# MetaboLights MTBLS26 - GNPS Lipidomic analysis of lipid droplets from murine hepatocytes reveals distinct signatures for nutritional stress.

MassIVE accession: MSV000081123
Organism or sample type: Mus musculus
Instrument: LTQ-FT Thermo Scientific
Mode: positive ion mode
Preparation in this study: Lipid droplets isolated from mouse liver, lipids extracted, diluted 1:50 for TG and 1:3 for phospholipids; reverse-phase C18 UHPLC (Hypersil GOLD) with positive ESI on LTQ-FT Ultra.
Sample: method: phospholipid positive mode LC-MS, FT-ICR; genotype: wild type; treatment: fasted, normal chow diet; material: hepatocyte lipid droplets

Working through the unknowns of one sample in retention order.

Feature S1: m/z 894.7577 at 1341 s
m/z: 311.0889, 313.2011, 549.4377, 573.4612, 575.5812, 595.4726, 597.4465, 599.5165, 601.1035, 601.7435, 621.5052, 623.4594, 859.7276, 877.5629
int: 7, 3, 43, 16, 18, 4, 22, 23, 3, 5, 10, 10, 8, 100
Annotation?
Ion formula probably C57H100NO6+. Confidence 0.64.
Peak formulas, by exact mass: m/z 621.5052 C38H69O6+; m/z 597.4465 C38H61O5+; m/z 595.4726 C39H63O4+; m/z 575.5812 C39H75O2+; m/z 311.0889 C18H15O5+

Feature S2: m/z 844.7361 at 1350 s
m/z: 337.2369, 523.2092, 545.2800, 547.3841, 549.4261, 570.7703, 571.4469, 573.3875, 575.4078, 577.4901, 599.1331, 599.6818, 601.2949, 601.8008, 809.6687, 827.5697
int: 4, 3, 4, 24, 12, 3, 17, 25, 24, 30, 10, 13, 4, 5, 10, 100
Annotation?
Ion formula probably C53H98NO6+. This scan alone may not settle the call. Some main peaks are unassigned, so the spectrum may be mixed.

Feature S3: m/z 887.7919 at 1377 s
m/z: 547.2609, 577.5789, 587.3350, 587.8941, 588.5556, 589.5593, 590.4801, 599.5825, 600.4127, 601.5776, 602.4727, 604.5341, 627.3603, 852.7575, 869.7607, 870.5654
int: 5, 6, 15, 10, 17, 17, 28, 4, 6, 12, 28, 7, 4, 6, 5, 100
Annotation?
Ion formula probably C56H104NO6+. What was isolated is the M+1 isotope of that ion.

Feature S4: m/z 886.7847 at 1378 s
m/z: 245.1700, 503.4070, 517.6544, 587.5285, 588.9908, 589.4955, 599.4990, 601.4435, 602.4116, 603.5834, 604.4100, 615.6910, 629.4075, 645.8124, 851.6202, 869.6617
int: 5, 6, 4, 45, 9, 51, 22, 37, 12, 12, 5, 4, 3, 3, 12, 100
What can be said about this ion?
Ion formula probably C56H104NO6+. Some main peaks are unassigned, so the spectrum may be mixed.

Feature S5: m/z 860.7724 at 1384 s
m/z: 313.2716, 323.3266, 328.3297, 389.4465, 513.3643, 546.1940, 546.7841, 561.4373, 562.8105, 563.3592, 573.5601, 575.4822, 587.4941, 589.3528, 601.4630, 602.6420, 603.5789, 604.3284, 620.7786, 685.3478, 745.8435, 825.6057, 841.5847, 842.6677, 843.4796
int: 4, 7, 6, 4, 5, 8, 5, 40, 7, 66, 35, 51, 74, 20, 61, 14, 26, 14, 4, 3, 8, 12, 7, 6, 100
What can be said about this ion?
Ion formula probably C54H102NO6+. Some main peaks are unassigned, so the spectrum may be mixed.

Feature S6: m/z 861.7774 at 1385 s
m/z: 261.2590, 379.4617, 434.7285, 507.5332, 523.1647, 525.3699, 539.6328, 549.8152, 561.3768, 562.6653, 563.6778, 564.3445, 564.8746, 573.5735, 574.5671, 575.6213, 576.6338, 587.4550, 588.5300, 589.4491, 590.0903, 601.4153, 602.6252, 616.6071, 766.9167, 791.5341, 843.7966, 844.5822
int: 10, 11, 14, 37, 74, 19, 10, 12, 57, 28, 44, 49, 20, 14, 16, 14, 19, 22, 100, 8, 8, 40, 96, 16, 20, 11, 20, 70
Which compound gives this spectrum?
Ion formula probably C54H102NO6+. What was isolated is the M+1 isotope of that ion.

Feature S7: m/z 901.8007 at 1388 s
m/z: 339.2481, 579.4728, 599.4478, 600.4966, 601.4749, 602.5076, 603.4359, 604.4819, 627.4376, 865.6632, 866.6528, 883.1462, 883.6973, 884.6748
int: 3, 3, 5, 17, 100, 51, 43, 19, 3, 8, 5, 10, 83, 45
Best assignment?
Ion formula probably C56H105N2O6+. Another ion of the same compound would help confirm this. Confidence 0.53.
Peak formulas, by exact mass: m/z 600.4966 C38H66NO4+

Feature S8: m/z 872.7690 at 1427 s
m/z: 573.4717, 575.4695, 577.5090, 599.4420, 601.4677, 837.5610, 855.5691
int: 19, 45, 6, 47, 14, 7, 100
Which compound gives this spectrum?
Ion formula probably C55H102NO6+. Some main peaks are unassigned, so the spectrum may be mixed.

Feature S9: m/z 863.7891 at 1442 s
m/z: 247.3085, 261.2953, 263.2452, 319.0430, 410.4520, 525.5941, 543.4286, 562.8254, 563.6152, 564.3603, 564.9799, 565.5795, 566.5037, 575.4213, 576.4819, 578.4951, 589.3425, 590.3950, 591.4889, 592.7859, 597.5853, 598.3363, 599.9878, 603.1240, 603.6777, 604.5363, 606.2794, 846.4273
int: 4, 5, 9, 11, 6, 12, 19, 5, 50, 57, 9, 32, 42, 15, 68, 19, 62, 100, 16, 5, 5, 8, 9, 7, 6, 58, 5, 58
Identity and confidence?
Ion formula probably C54H104NO6+. What was isolated is the M+1 isotope of that ion.

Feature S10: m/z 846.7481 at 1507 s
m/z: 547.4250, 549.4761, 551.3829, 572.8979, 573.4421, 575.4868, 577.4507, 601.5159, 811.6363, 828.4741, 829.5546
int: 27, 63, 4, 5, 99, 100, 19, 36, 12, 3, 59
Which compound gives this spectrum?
Ion formula probably C53H100NO6+. Confidence 0.57.
Peak formulas, by exact mass: m/z 601.5159 C39H69O4+; m/z 577.4507 C35H61O6+

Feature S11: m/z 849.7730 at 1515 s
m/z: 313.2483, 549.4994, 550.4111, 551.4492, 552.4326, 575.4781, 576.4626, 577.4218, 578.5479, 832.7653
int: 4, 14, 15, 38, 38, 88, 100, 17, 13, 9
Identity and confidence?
Ion formula probably C57H101O4+. Some main peaks are unassigned, so the spectrum may be mixed.

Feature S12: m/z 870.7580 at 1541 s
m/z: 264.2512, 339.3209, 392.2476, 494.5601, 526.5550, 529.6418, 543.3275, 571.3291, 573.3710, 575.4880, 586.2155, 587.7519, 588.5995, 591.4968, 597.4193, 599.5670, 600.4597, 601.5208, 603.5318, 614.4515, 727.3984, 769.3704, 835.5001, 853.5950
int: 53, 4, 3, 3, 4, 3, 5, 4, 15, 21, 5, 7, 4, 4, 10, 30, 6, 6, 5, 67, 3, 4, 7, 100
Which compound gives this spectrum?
Ion formula probably C55H100NO6+. Some main peaks are unassigned, so the spectrum may be mixed.

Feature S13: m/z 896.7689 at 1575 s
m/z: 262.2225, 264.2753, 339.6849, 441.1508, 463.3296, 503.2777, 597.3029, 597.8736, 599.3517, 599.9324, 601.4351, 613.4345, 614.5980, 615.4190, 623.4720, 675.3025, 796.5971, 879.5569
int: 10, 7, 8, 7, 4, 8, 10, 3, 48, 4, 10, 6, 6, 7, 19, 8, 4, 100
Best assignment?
The ion is C57H102NO6+. This scan alone may not settle the call. Some main peaks are unassigned, so the spectrum may be mixed.

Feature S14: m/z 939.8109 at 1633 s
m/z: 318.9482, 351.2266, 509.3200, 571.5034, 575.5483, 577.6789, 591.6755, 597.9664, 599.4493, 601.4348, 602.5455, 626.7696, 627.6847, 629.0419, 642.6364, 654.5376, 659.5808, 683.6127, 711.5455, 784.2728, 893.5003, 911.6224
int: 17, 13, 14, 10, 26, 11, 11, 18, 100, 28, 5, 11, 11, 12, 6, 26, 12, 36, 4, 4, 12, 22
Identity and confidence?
Ion formula probably C59H107N2O6+. Another ion of the same compound would help confirm this. Confidence 0.63.
Peak formulas, by exact mass: m/z 642.6364 C40H84NO4+; m/z 627.6847 C45H87+; m/z 602.5455 C39H72NO3+; m/z 591.6755 C42H87+; m/z 575.5483 C37H71N2O2+; m/z 351.2266 C19H31N2O4+

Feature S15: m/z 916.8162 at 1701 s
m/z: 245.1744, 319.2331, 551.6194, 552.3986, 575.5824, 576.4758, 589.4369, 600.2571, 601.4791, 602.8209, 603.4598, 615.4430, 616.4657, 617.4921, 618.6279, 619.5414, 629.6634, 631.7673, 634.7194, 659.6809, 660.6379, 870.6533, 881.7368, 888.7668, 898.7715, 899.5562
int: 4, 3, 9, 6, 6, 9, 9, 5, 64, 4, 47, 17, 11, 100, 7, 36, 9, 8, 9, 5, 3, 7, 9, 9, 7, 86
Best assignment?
Ion formula probably C61H106NO4+. Another ion of the same compound would help confirm this. Confidence 0.58.
Peak formulas, by exact mass: m/z 634.7194 C44H92N+; m/z 629.6634 C44H85O+; m/z 619.5414 C43H71O2+; m/z 617.4921 C42H65O3+; m/z 576.4758 C39H62NO2+

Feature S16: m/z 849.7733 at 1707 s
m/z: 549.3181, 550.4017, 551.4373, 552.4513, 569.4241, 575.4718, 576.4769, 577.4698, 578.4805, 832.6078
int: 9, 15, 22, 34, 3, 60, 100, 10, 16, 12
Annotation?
Ion formula probably C53H102NO6+. What was isolated is the M+1 isotope of that ion.

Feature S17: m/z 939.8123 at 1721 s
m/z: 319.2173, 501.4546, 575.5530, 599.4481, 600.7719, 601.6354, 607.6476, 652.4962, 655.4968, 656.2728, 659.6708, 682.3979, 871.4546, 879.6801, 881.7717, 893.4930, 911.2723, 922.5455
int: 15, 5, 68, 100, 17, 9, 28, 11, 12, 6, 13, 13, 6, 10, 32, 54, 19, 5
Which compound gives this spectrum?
Ion formula probably C59H107N2O6+. Another ion of the same compound would help confirm this.

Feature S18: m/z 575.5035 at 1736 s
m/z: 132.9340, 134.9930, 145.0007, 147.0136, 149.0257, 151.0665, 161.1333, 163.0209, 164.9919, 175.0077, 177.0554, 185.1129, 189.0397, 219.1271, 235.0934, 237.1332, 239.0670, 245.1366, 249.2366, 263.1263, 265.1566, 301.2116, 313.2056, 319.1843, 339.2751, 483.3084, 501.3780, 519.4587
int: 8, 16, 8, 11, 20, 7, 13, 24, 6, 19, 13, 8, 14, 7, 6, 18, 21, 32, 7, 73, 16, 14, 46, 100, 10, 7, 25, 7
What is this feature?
Ion formula probably C37H67O4+. Some main peaks are unassigned, so the spectrum may be mixed.

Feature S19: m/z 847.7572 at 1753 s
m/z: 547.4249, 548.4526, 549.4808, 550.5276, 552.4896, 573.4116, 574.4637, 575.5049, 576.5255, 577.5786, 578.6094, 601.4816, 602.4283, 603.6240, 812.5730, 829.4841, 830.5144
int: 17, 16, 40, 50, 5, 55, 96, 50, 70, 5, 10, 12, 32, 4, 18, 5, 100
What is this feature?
Ion formula probably C53H100NO6+. What was isolated is the M+1 isotope of that ion. Confidence 0.64.
